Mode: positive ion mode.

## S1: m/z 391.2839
355.2631 100
159.1160 72 C12H15+
199.1472 29 C15H19+
133.1002 29 C10H13+
356.2662 25
145.1007 24 C11H13+
161.1314 24 C12H17+
213.1642 22
337.2513 20 C24H33O+ loss of 3 H2O
105.0685 19 C8H9+
373.2740 18
173.1299 17
319.2400 16 C24H31+ loss of H8O4
160.1205 15
Result: The ion is C24H39O4+. Likely class: Steroids and steroid derivatives. Possibly formed in the source. Estimated probability 1.00. RT 331 s.

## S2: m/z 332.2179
173.1274 100 C8H17N2O2+
86.0961 32 C5H12N+
128.1052 12 C7H14NO+
201.1202 8
87.0554 8 C3H7N2O+
174.1313 5
233.1282 5 C13H17N2O2+ loss of C2H13NO3
87.0981 5
Result: [M+H]+ of C15H29N3O5; a weak lead is Ser-Ile-Leu, CCC(C)C(NC(=O)C(N)CO)C(=O)NC(CC(C)C)C(=O)O or something close to it. Likely class: Carboxylic acids and derivatives. Estimated probability 0.51. RT 187 s.
Possible structures for C15H29N3O5 [M+H]+ (probability): Ser-Ile-Ile, CCC(C)C(NC(=O)C(NC(=O)C(N)CO)C(C)CC)C(=O)O: 0.16; Ser-Ile-Leu, CCC(C)C(NC(=O)C(N)CO)C(=O)NC(CC(C)C)C(=O)O: 0.10; Ser-Leu-Leu, CC(C)CC(NC(=O)C(CC(C)C)NC(=O)C(N)CO)C(=O)O: 0.04; Ser-Leu-Ile, CCC(C)C(NC(=O)C(CC(C)C)NC(=O)C(N)CO)C(=O)O: 0.04; none of these: 0.66

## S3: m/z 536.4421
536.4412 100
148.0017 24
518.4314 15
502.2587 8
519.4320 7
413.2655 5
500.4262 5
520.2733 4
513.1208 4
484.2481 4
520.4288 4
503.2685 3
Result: The ion is C31H58N3O4+. A better scan would help confirm this. RT 244 s.

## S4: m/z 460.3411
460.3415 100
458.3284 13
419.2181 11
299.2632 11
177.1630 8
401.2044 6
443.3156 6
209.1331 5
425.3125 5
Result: The ion is C28H46NO4+. A better scan would help confirm this. RT 368 s.

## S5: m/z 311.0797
156.0757 100 C6H10N3O2+ (piece *Nc1cc(OC)nc(OC)n1)
108.0438 40 C6H6NO+
156.0104 37 C6H6NO2S+ (piece *S(=O)(=O)c1ccc(N)cc1)
92.0490 19 C6H6N+ (piece *c1ccc(N)cc1)
311.0801 12 C12H15N4O4S+ (precursor)
154.0605 12 C6H8N3O2+ (piece *Nc1cc(OC)nc(OC)n1)
173.0574 10
245.1014 8 C12H13N4O2+ loss of H2O2S
157.0779 8
218.0218 7 C6H8N3O4S+ (piece *S(=O)(=O)Nc1cc(OC)nc(OC)n1)
155.0676 7
141.0514 5
230.0782 5
Result: Likely Sulfadimethoxine, COc1cc(NS(=O)(=O)c2ccc(N)cc2)nc(OC)n1 (C12H14N4O4S, [M+H]+). Likely class: Benzene and substituted derivatives. Estimated probability 0.79. RT 236 s.
Possible structures for C12H14N4O4S [M+H]+ (probability): Sulfadimethoxine, COc1cc(NS(=O)(=O)c2ccc(N)cc2)nc(OC)n1: 0.79; sulphamoprine, COc1cc(OC)nc(NS(=O)(=O)c2ccc(N)cc2)n1: 0.09; Sulfadoxine, COc1ncnc(NS(=O)(=O)c2ccc(N)cc2)c1OC: 0.05; none of these: 0.07

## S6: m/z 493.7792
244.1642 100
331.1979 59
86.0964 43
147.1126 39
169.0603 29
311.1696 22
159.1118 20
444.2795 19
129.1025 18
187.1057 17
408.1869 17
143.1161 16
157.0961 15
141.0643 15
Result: Fragments with one fitting formula: 141.0643 C6H9N2O2+, 86.0964 C5H12N+. Possible markers: 86.0964 (leucine or isoleucine immonium). RT 186 s.

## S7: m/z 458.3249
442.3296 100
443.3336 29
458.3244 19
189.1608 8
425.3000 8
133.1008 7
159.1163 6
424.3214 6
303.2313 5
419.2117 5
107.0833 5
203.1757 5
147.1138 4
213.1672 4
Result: Best ion formula, uncertain: C28H44NO4+. RT 371 s.

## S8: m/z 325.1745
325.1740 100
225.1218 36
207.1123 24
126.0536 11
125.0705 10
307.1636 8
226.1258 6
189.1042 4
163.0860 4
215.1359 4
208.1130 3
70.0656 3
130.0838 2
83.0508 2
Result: Precursor loses H2O to 307.1636. Tentative formulas, best first: C16H25N2O5+ 0.87. If right, neutral C16H24N2O5, [M+H]+. Under C16H25N2O5+: main product ions: 307.1636 C16H23N2O4+, 225.1218 C11H17N2O3+, 207.1123 C11H15N2O2+, 163.0860 C9H11N2O+, 126.0536 C6H8NO2+, 125.0705 C6H9N2O+, 70.0656 C4H8N+. RT 167 s.

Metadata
Species: Mus musculus
Mass spectrometer: maXis
Material: fecal pellet
Time: post-injection day 1
Latitude and longitude as deposited: 34.15 N, 118.14 W
Extract: 50% methanol
Genotype: ChAT-Cre
Treatment: control (no stimulation)
Method: C18 UHPLC maXis positive
Project: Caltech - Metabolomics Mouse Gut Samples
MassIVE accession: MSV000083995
